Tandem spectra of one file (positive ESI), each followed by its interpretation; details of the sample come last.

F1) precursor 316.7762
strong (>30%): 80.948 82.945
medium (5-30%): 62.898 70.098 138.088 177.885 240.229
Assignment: Reads as inorganic or metal-containing ion. RT = 8.4 min Energy setting: 50.

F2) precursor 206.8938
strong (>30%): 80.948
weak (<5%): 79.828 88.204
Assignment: Reads as salt cluster ion (CHO2Cl2Na4+). This scan alone may not settle the call. RT = 8.4 min Energy setting: 50.

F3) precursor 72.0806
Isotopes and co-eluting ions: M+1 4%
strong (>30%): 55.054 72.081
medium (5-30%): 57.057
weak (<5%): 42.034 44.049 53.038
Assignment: The ion is C4H10N+. May be an in-source fragment. RT = 8.4 min Energy setting: 50.
Fragment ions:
55.054 C4H7+ loss of NH3
72.081 C4H10N+ precursor

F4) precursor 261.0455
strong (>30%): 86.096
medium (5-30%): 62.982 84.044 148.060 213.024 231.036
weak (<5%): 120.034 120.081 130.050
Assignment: Candidate ion formulas, none certain: C10H14ClN2O2S+, score 0.50; C9H14N2O3PS+, score 0.11. Assuming C10H14ClN2O2S+: main product ions: 231.036 C9H12ClN2OS+, 213.024 C9H10ClN2S+, 86.096 C5H12N+, 84.044 C4H6NO+. The spectrum may be mixed. RT = 8.5 min Energy setting: 50.

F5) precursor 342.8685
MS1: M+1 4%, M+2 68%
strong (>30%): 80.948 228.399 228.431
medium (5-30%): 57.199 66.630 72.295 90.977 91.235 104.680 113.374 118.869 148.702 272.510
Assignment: Reads as salt cluster ion (C3H3O6Cl2Na6+). This scan alone may not settle the call. RT = 8.4 min Energy setting: 50.

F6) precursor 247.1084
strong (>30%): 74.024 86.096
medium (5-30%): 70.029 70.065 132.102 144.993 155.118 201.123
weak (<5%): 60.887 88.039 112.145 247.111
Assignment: Ion C8H20N2NaO3S+, likely [M+Na]+ of C8H20N2O3S; structure open. This scan alone may not settle the call. The spectrum may be mixed. RT = 8.5 min Energy setting: 50.
Candidates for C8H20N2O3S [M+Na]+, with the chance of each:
3-[3-aminopropyl(dimethyl)azaniumyl]propane-1-sulfonate, C[N+](C)(CCCN)CCCS(=O)(=O)[O-], p=0.26
none of these, p=0.74
Fragment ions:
70.029 C3H4NO+
70.065 C4H8N+
74.024 C2H4NO2+
86.096 C5H12N+
88.039 C3H6NO2+
132.102 C6H14NO2+
144.993 C3H6NaO3S+
155.118 C8H15N2O+ loss of H5NaO2S
247.111 C8H20N2NaO3S+ precursor

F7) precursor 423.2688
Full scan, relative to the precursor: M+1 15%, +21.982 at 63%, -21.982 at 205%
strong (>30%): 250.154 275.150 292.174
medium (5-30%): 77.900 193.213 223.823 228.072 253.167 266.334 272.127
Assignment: Ion C18H36N6NaO4+, likely [M+Na]+ of C18H36N6O4; structure open. This scan alone may not settle the call. RT = 8.5 min Energy setting: 50.
Fragment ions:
228.072 C7H10N5O4+
275.150 C14H22NNaO3+•
292.174 C12H23N5NaO2+

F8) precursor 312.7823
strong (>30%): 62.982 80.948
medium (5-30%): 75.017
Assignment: Reads as inorganic or metal-containing ion. This scan alone may not settle the call. RT = 8.4 min Energy setting: 50.

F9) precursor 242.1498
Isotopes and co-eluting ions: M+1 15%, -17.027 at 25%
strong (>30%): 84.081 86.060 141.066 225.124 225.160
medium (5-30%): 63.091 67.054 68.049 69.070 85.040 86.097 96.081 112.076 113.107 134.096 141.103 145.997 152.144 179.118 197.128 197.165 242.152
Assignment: Ion C11H20N3O3+, likely [M+H]+ of C11H19N3O3; structure open. RT = 8.4 min Energy setting: 50.
Candidates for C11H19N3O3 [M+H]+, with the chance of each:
NCCCCC1NC(=O)C2CC(O)CN2C1=O (in silico), p=0.12
none of these, p=0.88
Fragment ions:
67.054 C5H7+
68.049 C4H6N+
69.070 C5H9+
84.081 C5H10N+
85.040 C3H5N2O+
86.060 C4H8NO+
86.097 C5H12N+
96.081 C6H10N+
112.076 C6H10NO+
113.107 C6H13N2+
134.096 C9H12N+
141.066 C6H9N2O2+
141.103 C7H13N2O+
152.144 C10H18N+ loss of CH2N2O3
179.118 C10H15N2O+ loss of CH5NO2
197.128 C10H17N2O2+ loss of CH3NO
225.124 C11H17N2O3+ loss of NH3
242.152 C11H20N3O3+ precursor

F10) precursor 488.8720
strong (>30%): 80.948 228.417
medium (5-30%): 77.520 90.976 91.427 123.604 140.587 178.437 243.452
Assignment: Reads as salt cluster ion (C6O6ClF9Na5+). RT = 8.4 min Energy setting: 50.

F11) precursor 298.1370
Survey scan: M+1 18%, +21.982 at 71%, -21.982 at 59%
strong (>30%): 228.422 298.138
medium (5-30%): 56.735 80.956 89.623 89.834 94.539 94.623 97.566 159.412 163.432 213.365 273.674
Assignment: The ion is C11H21N3NaO5+. This scan alone may not settle the call. Much of the strong signal is not assigned to this ion. RT = 8.4 min Energy setting: 50.

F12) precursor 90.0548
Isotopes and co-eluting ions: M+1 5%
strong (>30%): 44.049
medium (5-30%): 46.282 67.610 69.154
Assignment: The ion is C3H8NO2+. This scan alone may not settle the call. RT = 8.4 min Energy setting: 50.
Candidates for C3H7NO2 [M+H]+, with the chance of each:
Alanine, CC(N)C(=O)O, p=0.10
Sarcosine, CNCC(=O)O, p=0.03
beta-Alanine, NCCC(=O)O, p=0.03
none of these, p=0.84
Fragment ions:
44.049 C2H6N+ loss of CH2O2

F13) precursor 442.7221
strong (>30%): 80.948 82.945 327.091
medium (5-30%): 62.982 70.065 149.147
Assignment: Reads as inorganic or metal-containing ion. RT = 8.4 min Energy setting: 50.

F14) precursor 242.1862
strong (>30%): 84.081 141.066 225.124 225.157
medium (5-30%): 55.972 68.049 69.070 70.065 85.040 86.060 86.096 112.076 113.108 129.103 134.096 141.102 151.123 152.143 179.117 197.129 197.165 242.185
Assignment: Ion C12H24N3O2+, likely [M+H]+ of C12H23N3O2; structure open. The spectrum may be mixed. RT = 8.4 min Energy setting: 50.
Candidates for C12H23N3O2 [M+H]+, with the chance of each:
3-(4-aminobutyl)-6-(2-methylpropyl)piperazine-2,5-dione, CC(C)CC1NC(=O)C(CCCCN)NC1=O, p=0.29
3-(4-aminobutyl)-6-[(2S)-butan-2-yl]piperazine-2,5-dione, CCC(C)C1NC(=O)C(CCCCN)NC1=O (in silico), p=0.09
none of these, p=0.62
Fragment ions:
68.049 C4H6N+
69.070 C5H9+
70.065 C4H8N+
84.081 C5H10N+
85.040 C3H5N2O+
86.060 C4H8NO+
86.096 C5H12N+
112.076 C6H10NO+
113.108 C6H13N2+
129.103 C6H13N2O+
134.096 C9H12N+
141.066 C6H9N2O2+
141.102 C7H13N2O+
151.123 C9H15N2+ loss of C3H9NO2
152.143 C10H18N+ loss of C2H6N2O2
179.117 C10H15N2O+ loss of C2H9NO
197.129 C10H17N2O2+ loss of C2H7N
197.165 C11H21N2O+ loss of CH3NO
242.185 C12H24N3O2+ precursor

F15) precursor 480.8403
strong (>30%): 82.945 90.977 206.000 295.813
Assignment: Reads as inorganic or metal-containing ion. RT = 8.4 min Energy setting: 50.

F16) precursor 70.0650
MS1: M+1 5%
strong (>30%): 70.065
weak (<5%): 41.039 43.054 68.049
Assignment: The ion is C4H8N+. May be an in-source fragment. RT = 8.4 min Energy setting: 50.
Fragment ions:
41.039 C3H5+ loss of CH3N
43.054 C3H7+ loss of HCN
70.065 C4H8N+ precursor

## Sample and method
Source: Escherichia coli
MS platform: Thermo Orbitrap Exploris 240
Strain: clinical isolate
Dose: 4x MIC
Time: 4 h
Material: culture supernatant
Dataset: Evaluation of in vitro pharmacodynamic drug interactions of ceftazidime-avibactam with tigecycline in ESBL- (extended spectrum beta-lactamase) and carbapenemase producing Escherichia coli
